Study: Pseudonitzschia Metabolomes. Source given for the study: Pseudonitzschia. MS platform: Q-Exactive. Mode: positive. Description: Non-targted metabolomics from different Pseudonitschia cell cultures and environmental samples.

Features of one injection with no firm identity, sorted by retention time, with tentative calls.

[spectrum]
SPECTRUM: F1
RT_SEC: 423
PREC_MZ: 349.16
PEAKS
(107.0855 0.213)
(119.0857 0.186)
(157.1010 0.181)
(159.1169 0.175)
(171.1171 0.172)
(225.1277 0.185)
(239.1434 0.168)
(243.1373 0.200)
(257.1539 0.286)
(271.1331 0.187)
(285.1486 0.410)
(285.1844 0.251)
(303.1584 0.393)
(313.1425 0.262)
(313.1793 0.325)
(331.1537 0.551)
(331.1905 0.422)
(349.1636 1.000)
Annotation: Reads as calcium adduct ion (CaC14H31NO4S+).

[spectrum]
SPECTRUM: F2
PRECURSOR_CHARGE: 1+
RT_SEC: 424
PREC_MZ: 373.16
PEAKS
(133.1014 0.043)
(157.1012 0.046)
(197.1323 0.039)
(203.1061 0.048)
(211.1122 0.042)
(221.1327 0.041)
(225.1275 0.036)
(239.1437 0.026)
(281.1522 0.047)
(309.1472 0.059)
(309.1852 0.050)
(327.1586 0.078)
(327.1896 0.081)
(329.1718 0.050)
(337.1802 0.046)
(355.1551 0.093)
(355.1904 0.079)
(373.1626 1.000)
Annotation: Low-mass fragments fit 157.1012 C12H13+, 133.1014 C10H13+.

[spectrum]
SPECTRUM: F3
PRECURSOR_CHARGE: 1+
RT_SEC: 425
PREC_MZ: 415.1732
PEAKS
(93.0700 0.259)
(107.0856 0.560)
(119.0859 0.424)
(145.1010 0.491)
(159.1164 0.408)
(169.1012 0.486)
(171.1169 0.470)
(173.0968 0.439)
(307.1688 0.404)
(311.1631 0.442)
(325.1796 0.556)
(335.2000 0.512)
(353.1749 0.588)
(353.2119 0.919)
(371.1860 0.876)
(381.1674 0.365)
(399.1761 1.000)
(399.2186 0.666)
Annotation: Low-mass fragments fit 171.1169 C13H15+, 169.1012 C13H13+, 159.1164 C12H15+, 145.1010 C11H13+, 119.0859 C9H11+, 107.0856 C8H11+, 93.0700 C7H9+.

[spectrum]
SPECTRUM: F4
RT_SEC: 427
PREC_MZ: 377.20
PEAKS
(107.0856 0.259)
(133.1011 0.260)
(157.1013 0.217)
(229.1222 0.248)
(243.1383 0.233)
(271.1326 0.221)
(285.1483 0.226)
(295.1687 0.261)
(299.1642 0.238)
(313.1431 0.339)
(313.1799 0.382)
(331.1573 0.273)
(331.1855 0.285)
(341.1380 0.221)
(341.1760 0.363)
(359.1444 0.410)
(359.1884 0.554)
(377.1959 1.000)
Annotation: Reads as calcium adduct ion (CaC17H36NO3Cl+).

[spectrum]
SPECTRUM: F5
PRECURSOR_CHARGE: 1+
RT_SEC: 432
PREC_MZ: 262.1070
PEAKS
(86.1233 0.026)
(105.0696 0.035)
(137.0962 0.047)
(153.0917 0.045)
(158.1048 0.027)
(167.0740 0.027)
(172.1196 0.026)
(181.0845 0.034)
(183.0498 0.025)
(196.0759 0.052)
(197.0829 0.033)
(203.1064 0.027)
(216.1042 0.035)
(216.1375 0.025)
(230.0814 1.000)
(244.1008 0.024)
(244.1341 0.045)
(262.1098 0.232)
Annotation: No confident match or formula.

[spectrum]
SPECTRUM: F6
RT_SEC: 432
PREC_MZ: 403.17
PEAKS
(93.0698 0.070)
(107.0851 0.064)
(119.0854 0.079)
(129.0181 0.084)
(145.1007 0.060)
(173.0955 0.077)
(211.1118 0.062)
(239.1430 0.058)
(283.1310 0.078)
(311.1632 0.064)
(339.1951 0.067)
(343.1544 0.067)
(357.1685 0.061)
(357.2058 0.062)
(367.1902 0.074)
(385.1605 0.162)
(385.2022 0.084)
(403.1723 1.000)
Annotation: Low-mass fragments fit 145.1007 C11H13+, 119.0854 C9H11+, 107.0851 C8H11+, 93.0698 C7H9+.

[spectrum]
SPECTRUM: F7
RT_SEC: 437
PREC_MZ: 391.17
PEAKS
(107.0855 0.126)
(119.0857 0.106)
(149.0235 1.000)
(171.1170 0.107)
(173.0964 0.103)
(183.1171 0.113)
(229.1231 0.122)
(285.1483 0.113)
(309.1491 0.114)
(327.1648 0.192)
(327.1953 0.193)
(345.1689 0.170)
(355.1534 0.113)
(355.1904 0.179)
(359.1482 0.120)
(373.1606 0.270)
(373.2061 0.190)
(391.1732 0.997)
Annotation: Reads as calcium adduct ion (CaC16H33NO5S+).

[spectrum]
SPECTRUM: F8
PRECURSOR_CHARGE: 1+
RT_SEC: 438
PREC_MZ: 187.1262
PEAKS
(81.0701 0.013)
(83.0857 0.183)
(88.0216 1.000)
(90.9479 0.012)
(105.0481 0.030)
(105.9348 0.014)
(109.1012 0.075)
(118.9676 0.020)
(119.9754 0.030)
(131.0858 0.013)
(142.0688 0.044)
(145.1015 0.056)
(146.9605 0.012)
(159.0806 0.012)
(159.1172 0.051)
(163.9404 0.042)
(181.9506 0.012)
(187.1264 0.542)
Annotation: Low-mass fragments fit 109.1012 C8H13+, 83.0857 C6H11+.

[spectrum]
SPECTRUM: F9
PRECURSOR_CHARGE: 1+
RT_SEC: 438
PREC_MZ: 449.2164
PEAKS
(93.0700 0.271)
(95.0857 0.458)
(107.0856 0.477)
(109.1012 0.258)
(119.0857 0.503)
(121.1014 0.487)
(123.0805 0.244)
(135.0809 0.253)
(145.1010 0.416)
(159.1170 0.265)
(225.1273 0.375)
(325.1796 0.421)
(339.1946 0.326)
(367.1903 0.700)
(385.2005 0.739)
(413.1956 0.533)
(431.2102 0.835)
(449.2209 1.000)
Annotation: Low-mass fragments fit 159.1170 C12H15+, 145.1010 C11H13+, 135.0809 C9H11O+, 123.0805 C8H11O+, 121.1014 C9H13+, 119.0857 C9H11+, 109.1012 C8H13+, 107.0856 C8H11+, 95.0857 C7H11+, 93.0700 C7H9+.

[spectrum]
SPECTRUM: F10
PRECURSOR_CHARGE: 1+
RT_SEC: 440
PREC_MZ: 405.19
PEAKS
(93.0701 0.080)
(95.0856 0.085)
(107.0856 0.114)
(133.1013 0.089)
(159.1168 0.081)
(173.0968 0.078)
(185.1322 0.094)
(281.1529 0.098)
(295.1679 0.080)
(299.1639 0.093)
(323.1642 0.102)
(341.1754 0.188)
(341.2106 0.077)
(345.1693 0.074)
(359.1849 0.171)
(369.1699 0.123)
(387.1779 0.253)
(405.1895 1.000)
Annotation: Low-mass fragments fit 159.1168 C12H15+, 133.1013 C10H13+, 107.0856 C8H11+, 95.0856 C7H11+, 93.0701 C7H9+.

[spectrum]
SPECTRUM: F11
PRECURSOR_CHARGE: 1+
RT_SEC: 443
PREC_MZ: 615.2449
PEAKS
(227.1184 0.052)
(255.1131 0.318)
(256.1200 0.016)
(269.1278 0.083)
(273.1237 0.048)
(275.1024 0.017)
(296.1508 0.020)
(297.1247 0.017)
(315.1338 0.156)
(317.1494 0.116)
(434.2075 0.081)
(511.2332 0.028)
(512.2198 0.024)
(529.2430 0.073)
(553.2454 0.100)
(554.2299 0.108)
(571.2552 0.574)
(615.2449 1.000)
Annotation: No confident match or formula.

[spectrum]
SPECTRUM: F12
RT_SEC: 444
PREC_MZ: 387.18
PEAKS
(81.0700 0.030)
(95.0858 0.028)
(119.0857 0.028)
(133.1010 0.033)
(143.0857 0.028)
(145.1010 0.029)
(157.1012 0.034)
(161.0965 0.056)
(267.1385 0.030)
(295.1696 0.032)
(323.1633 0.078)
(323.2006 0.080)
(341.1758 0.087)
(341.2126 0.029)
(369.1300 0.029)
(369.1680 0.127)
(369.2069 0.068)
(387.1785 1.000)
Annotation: Low-mass fragments fit 157.1012 C12H13+, 145.1010 C11H13+, 143.0857 C11H11+, 133.1010 C10H13+, 119.0857 C9H11+, 95.0858 C7H11+, 81.0700 C6H9+.

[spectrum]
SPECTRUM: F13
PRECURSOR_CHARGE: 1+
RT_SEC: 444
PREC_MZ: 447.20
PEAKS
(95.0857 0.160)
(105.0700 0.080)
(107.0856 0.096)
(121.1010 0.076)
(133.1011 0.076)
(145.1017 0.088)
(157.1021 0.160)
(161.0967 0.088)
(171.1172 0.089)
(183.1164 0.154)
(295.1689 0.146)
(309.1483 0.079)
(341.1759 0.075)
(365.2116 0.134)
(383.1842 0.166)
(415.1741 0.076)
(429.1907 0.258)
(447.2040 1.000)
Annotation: Low-mass fragments fit 171.1172 C13H15+, 145.1017 C11H13+, 133.1011 C10H13+, 121.1010 C9H13+, 107.0856 C8H11+, 105.0700 C8H9+, 95.0857 C7H11+.

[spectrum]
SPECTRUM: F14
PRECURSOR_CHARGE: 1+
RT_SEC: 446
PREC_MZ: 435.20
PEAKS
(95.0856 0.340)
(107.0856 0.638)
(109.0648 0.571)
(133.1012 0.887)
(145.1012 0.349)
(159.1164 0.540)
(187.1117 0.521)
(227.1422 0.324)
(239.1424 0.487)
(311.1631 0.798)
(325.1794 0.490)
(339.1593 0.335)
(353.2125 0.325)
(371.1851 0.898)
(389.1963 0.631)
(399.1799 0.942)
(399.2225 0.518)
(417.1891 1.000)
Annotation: Low-mass fragments fit 159.1164 C12H15+, 145.1012 C11H13+, 133.1012 C10H13+, 109.0648 C7H9O+, 107.0856 C8H11+, 95.0856 C7H11+.

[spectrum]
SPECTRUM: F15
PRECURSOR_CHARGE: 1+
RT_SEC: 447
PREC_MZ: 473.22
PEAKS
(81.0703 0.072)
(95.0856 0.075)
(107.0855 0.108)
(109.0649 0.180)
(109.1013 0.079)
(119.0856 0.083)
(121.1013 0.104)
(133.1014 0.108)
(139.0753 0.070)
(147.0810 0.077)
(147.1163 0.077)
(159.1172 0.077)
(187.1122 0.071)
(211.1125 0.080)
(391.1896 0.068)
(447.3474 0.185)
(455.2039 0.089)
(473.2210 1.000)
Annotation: Low-mass fragments fit 159.1172 C12H15+, 133.1014 C10H13+, 121.1013 C9H13+, 119.0856 C9H11+, 109.1013 C8H13+, 109.0649 C7H9O+, 107.0855 C8H11+, 95.0856 C7H11+, 81.0703 C6H9+.

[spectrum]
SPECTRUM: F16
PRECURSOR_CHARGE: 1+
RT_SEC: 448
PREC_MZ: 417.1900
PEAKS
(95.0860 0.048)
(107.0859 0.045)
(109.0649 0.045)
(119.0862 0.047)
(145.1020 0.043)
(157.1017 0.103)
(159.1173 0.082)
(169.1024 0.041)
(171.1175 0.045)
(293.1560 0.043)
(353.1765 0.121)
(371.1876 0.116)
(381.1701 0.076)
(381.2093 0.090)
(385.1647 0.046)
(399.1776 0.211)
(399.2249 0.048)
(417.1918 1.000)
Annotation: Low-mass fragments fit 171.1175 C13H15+, 159.1173 C12H15+, 157.1017 C12H13+, 109.0649 C7H9O+, 107.0859 C8H11+, 95.0860 C7H11+.

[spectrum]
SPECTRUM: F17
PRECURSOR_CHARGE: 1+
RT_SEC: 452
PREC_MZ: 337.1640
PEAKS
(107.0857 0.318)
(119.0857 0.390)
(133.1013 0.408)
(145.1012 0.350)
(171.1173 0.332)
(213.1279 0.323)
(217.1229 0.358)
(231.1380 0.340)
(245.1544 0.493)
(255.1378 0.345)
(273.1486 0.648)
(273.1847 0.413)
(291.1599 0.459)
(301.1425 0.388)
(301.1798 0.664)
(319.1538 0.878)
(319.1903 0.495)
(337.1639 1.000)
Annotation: Low-mass fragments fit 171.1173 C13H15+, 145.1012 C11H13+, 133.1013 C10H13+, 119.0857 C9H11+, 107.0857 C8H11+.

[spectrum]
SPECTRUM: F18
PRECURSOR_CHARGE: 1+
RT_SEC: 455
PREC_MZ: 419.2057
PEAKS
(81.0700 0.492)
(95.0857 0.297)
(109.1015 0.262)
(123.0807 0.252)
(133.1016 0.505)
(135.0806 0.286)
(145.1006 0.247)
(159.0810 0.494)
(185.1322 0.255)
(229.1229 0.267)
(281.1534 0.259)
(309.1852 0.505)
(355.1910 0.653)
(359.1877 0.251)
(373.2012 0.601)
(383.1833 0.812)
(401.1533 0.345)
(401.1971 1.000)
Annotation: Low-mass fragments fit 135.0806 C9H11O+, 133.1016 C10H13+, 123.0807 C8H11O+, 109.1015 C8H13+, 95.0857 C7H11+, 81.0700 C6H9+.

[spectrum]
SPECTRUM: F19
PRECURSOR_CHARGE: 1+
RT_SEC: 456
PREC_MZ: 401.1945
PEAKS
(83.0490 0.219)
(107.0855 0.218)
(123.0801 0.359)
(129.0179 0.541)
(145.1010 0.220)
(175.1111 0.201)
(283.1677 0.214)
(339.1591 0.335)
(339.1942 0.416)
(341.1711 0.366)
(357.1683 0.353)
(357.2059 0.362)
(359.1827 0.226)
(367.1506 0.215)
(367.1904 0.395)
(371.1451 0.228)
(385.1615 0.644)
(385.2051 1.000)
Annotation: Low-mass fragments fit 145.1010 C11H13+, 107.0855 C8H11+, 83.0490 C5H7O+.

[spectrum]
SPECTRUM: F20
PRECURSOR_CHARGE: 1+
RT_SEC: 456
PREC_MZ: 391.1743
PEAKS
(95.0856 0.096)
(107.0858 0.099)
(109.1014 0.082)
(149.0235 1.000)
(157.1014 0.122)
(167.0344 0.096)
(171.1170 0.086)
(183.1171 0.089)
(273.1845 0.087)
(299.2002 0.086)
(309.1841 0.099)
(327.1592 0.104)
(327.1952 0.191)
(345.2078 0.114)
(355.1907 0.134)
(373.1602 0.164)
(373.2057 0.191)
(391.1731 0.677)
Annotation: Low-mass fragments fit 171.1170 C13H15+, 157.1014 C12H13+, 109.1014 C8H13+, 107.0858 C8H11+, 95.0856 C7H11+.

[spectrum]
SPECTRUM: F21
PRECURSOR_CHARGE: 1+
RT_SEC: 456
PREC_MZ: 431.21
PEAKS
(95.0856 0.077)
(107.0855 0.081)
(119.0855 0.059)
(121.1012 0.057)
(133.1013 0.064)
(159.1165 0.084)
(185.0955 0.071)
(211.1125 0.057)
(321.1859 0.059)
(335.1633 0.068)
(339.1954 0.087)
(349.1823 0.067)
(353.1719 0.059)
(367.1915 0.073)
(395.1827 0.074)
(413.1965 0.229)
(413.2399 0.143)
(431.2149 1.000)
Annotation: Low-mass fragments fit 159.1165 C12H15+, 133.1013 C10H13+, 121.1012 C9H13+, 119.0855 C9H11+, 107.0855 C8H11+, 95.0856 C7H11+.

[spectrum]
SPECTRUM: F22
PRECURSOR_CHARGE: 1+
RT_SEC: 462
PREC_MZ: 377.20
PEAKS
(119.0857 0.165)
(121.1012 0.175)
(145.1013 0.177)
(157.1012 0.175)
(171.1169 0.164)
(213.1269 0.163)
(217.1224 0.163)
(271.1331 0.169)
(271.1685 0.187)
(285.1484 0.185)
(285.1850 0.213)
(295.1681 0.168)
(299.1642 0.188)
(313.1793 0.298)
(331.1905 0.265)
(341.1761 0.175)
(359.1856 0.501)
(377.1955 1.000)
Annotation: Reads as calcium adduct ion (CaC17H36NO3Cl+).

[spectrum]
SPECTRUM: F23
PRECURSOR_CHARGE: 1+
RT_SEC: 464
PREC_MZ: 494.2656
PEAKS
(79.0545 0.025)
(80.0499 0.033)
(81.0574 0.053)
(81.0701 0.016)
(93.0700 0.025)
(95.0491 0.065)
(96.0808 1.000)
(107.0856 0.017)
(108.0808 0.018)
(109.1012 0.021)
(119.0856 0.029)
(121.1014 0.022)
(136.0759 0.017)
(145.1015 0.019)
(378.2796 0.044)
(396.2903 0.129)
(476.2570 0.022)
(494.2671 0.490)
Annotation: Low-mass fragments fit 96.0808 C6H10N+, 95.0491 C6H7O+.

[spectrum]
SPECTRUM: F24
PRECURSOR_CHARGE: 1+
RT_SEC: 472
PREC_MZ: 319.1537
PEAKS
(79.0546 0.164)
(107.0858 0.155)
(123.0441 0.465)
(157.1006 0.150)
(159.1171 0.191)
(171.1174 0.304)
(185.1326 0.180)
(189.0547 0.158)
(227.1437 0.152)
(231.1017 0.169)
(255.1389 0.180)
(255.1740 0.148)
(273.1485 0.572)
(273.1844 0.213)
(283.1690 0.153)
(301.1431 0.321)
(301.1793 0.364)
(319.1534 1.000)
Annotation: Low-mass fragments fit 171.1174 C13H15+, 159.1171 C12H15+, 123.0441 C7H7O2+, 107.0858 C8H11+, 79.0546 C6H7+.

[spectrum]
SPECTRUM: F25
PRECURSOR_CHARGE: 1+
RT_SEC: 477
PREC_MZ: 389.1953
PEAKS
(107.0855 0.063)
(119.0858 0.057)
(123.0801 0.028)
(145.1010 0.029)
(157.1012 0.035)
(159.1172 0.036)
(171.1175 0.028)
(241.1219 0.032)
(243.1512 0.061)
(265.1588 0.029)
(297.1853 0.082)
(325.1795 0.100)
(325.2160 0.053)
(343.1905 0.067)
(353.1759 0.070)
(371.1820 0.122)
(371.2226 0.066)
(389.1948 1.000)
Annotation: Low-mass fragments fit 171.1175 C13H15+, 159.1172 C12H15+, 157.1012 C12H13+, 145.1010 C11H13+, 119.0858 C9H11+, 107.0855 C8H11+.
